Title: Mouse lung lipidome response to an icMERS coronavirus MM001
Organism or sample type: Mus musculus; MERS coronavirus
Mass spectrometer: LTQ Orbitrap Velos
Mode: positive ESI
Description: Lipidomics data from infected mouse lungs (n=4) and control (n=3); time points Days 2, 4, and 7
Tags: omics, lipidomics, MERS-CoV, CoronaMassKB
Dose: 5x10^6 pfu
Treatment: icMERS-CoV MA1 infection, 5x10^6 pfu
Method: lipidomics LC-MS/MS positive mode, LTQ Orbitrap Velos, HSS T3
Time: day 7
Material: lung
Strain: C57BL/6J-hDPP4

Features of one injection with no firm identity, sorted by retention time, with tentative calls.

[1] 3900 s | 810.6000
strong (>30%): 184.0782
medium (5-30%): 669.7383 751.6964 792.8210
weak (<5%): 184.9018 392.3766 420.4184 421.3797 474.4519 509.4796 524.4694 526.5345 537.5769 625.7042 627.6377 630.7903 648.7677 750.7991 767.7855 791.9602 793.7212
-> Ion formula C46H85NO8P+; adduct and structure open. Some main peaks are unassigned, so the spectrum may be mixed.

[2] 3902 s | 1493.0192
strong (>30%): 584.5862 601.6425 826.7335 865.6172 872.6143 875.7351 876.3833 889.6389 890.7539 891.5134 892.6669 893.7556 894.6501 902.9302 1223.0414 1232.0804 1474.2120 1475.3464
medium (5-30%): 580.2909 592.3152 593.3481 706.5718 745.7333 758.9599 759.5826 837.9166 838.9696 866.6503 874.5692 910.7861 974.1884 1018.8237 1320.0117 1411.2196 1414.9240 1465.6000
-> Ion formula probably C83H148NO17P2+. Some main peaks are unassigned, so the spectrum may be mixed.

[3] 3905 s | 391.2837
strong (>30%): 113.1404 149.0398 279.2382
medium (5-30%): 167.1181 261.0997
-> Ion formula probably C24H39O4+. Some main peaks are unassigned, so the spectrum may be mixed.
